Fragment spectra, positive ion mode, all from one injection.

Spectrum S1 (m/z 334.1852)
95.083	12
97.064	100	C6H9O+
99.044	67	C5H7O2+
101.059	49	C5H9O2+
109.064	20	C7H9O+
111.044	18	C6H7O2+
111.080	15	C7H11O+
113.060	38	C6H9O2+
115.075	48	C6H11O2+
123.080	22	C8H11O+
125.059	17	C7H9O2+
127.075	13	C7H11O2+
131.070	32	C6H11O3+
134.908	11
145.102	12
157.087	18
169.086	31	C9H13O3+
215.128	46	C11H19O4+
224.278	13
258.923	13
280.086	12
292.276	14
316.187	32
Which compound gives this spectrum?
Best ion formula, uncertain: C15H28NO7+. The call may need more than this one scan. Estimated probability 0.82. Elutes at 11.2 min.

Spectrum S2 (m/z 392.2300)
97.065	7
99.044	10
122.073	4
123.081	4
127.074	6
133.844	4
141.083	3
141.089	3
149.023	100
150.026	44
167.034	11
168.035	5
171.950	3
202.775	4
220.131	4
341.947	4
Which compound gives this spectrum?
Fragments with one fitting formula: 99.044 C5H7O2+, 97.065 C6H9O+. No confident formula. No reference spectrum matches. Elutes at 11.3 min.

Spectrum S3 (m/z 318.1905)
95.085	6	C7H11+
97.064	44	C6H9O+
99.044	100	C5H7O2+
99.079	3
101.059	13	C5H9O2+
107.086	3
109.065	5	C7H9O+
111.043	4	C6H7O2+
111.080	5	C7H11O+
113.059	10	C6H9O2+
115.075	41	C6H11O2+
121.101	2
123.080	8	C8H11O+
125.060	4
127.075	4
137.096	6	C9H13O+
139.076	2
141.091	8	C8H13O2+
142.098	3
145.049	4	C6H9O4+
153.092	2
157.085	40	C8H13O3+
165.091	3
169.085	5	C9H13O3+
203.091	3
276.005	3
What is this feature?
Ion C15H28NO6+, likely [M+NH4]+ of C15H24O6; structure open. Estimated probability 0.87. Elutes at 10.7 min.
Structure candidates for C15H24O6 [M+NH4]+, most likely first: CC=COC1C(C2COC(C)(C)O2)OC2OC(C)(C)OC21 (11%); other (89%)

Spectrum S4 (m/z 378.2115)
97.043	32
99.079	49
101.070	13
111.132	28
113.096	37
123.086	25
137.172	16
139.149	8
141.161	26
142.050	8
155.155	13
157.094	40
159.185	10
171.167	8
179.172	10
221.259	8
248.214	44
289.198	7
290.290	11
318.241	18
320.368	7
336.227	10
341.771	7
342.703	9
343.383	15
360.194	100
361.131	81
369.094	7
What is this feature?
Fragments with one fitting formula: 159.185 C9H23N2+, 113.096 C7H13O+, 101.070 C4H9N2O+. No confident formula. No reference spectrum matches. Elutes at 11.0 min.

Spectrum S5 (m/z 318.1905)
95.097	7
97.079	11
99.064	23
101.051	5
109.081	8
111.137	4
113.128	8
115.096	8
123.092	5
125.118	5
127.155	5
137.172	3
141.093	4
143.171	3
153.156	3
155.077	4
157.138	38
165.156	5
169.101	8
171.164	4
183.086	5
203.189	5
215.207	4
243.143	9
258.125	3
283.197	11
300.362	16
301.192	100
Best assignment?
The ion is C15H28NO6+. This scan alone may not settle the call. Some main peaks are unassigned, so the spectrum may be mixed. Elutes at 10.7 min.

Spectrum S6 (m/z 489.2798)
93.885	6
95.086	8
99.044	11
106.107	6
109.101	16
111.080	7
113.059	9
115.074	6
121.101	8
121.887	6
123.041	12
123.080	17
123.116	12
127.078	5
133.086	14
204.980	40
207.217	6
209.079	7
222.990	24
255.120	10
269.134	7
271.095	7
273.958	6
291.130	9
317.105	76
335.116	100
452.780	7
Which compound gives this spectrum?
Best ion formula, uncertain: C26H42NaO7+. This scan alone may not settle the call. Elutes at 11.3 min.

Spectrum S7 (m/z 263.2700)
104.992	14
123.080	3
132.138	100	C7H18NO+
137.096	2
203.106	3
217.159	3
221.117	2
245.116	4
245.153	7
245.190	3
245.225	3
What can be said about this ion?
Best ion formula, uncertain: C14H35N2O2+. Estimated probability 0.74. Elutes at 11.1 min.

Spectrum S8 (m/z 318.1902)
95.085	6	C7H11+
97.064	42	C6H9O+
99.044	100	C5H7O2+
99.080	2
101.059	16	C5H9O2+
109.065	6	C7H9O+
109.101	3
111.044	4	C6H7O2+
111.080	4
113.059	10	C6H9O2+
115.075	35	C6H11O2+
123.080	11	C8H11O+
125.059	6	C7H9O2+
127.076	4
137.096	3
141.091	10	C8H13O2+
142.099	4
143.070	3
145.049	5	C6H9O4+
157.086	44	C8H13O3+
165.090	6	C10H13O2+
167.108	2
169.086	5	C9H13O3+
179.106	2
199.133	3
203.091	3
276.007	3
318.187	7	C15H28NO6+ (precursor)
Identity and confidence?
Ion C15H28NO6+, likely [M+NH4]+ of C15H24O6; structure open. Estimated probability 0.88. Elutes at 11.2 min.
Structure candidates for C15H24O6 [M+NH4]+, most likely first: CC=COC1C(C2COC(C)(C)O2)OC2OC(C)(C)OC21 (11%); other (89%)

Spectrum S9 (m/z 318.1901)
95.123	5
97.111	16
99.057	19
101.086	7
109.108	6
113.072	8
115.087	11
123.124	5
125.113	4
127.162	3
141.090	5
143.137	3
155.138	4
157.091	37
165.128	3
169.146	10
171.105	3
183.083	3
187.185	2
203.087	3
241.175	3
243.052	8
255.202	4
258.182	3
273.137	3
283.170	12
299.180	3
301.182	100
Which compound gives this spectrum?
The ion is C15H28NO6+. This scan alone may not settle the call. Some main peaks are unassigned, so the spectrum may be mixed. Elutes at 10.9 min.

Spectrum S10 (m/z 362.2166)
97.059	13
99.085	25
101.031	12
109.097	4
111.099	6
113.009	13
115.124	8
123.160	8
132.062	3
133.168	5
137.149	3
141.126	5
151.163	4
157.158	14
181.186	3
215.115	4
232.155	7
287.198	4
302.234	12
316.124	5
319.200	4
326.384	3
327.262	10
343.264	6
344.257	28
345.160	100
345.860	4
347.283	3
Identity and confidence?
The ion is C17H32NO7+. This scan alone may not settle the call. Some main peaks are unassigned, so the spectrum may be mixed. Elutes at 11.0 min.

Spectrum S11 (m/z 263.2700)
104.992	14
109.101	2
123.080	3
132.138	100	C7H18NO+
137.096	3
203.106	3
217.122	3
217.158	3
245.116	4
245.153	9
245.190	2
245.226	3
What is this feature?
Best ion formula, uncertain: C14H35N2O2+. Estimated probability 0.74. Elutes at 10.8 min.

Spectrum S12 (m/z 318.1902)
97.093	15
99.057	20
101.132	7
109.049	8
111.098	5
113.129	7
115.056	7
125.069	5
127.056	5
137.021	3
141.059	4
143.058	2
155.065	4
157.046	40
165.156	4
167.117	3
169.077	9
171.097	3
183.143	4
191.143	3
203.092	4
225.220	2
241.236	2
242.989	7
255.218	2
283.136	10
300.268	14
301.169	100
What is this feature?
The ion is C15H28NO6+. This scan alone may not settle the call. Some main peaks are unassigned, so the spectrum may be mixed. Elutes at 11.2 min.

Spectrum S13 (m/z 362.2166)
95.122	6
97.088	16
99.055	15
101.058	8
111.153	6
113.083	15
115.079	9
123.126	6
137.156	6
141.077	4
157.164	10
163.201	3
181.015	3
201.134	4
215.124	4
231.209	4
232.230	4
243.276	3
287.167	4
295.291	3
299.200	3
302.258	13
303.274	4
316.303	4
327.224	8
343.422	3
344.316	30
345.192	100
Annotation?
Best ion formula, uncertain: C17H32NO7+. This scan alone may not settle the call. Elutes at 11.2 min.

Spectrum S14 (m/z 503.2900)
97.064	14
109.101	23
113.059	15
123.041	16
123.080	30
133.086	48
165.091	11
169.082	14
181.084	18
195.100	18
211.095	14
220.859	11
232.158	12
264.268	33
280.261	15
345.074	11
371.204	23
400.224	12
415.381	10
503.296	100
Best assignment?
Fragments with one fitting formula: 165.091 C10H13O2+, 133.086 C6H13O3+, 123.080 C8H11O+, 113.059 C6H9O2+, 109.101 C8H13+. No confident formula. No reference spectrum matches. Elutes at 11.1 min.

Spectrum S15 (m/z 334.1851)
90.101	13
97.064	100	C6H9O+
99.044	66	C5H7O2+
101.059	47	C5H9O2+
109.064	28	C7H9O+
111.080	31	C7H11O+
113.059	58	C6H9O2+
115.075	60	C6H11O2+
123.080	26	C8H11O+
131.070	51	C6H11O3+
137.096	20	C9H13O+
141.090	22	C8H13O2+
157.085	19	C8H13O3+
169.086	59	C9H13O3+
175.116	13
189.020	19
215.127	66	C11H19O4+
222.825	14
265.823	17
313.099	15
316.188	25
316.226	22
321.670	15
Best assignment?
Best ion formula, uncertain: C15H28NO7+. The call may need more than this one scan. Estimated probability 0.81. Elutes at 10.9 min.

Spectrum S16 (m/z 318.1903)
95.085	6	C7H11+
97.064	46	C6H9O+
99.044	100	C5H7O2+
99.080	2
101.059	15	C5H9O2+
109.064	5	C7H9O+
109.101	3
111.044	4
111.080	5	C7H11O+
113.060	12	C6H9O2+
115.075	32	C6H11O2+
123.080	10	C8H11O+
125.059	4
125.097	2
127.075	3
137.096	5	C9H13O+
141.091	8	C8H13O2+
145.049	6	C6H9O4+
153.091	3
157.086	40	C8H13O3+
165.091	3
167.107	2
169.086	5	C9H13O3+
201.227	3
203.091	3
257.995	3
276.007	3
300.197	2
Best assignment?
Ion C15H28NO6+, likely [M+NH4]+ of C15H24O6; structure open. Estimated probability 0.87. Elutes at 11.0 min.
Structure candidates for C15H24O6 [M+NH4]+, most likely first: CC=COC1C(C2COC(C)(C)O2)OC2OC(C)(C)OC21 (11%); other (89%)

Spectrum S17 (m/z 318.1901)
95.085	8	C7H11+
97.064	43	C6H9O+
99.044	100	C5H7O2+
99.079	3
101.059	14	C5H9O2+
109.064	5	C7H9O+
109.101	3
111.043	6	C6H7O2+
111.080	5	C7H11O+
113.060	13	C6H9O2+
115.075	35	C6H11O2+
121.101	2
123.080	6	C8H11O+
125.059	5	C7H9O2+
127.075	5	C7H11O2+
137.096	4	C9H13O+
141.090	6	C8H13O2+
143.070	3
145.049	5	C6H9O4+
153.091	2
157.086	41	C8H13O3+
165.090	3
169.085	5	C9H13O3+
171.102	2
203.092	3
300.203	2
What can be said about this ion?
Ion C15H28NO6+, likely [M+NH4]+ of C15H24O6; structure open. Estimated probability 0.87. Elutes at 11.3 min.
Structure candidates for C15H24O6 [M+NH4]+, most likely first: CC=COC1C(C2COC(C)(C)O2)OC2OC(C)(C)OC21 (11%); other (89%)

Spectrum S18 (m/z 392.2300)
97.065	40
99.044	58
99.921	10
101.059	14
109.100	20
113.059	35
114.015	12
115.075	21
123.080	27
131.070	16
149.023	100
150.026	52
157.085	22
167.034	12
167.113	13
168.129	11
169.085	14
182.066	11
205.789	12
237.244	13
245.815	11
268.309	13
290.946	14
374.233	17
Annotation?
Fragments with one fitting formula: 157.085 C8H13O3+, 131.070 C6H11O3+, 123.080 C8H11O+, 115.075 C6H11O2+, 113.059 C6H9O2+, 109.100 C8H13+, 101.059 C5H9O2+, 99.044 C5H7O2+, 97.065 C6H9O+. No confident formula. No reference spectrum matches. Elutes at 10.8 min.

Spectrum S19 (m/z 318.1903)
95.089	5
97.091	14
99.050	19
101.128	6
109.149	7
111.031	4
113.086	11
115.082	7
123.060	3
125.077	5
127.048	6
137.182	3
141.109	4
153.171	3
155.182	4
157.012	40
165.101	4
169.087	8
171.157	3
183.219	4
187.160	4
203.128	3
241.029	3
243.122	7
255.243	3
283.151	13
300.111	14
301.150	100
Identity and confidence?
The ion is C15H28NO6+. This scan alone may not settle the call. Elutes at 11.1 min.

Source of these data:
Instrument: LTQ Velos ETD
Study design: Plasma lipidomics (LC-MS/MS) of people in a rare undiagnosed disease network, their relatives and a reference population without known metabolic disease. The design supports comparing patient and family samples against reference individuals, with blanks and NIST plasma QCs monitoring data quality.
Run details: run type: blank; method: LC-MS/MS lipidomics positive mode
Data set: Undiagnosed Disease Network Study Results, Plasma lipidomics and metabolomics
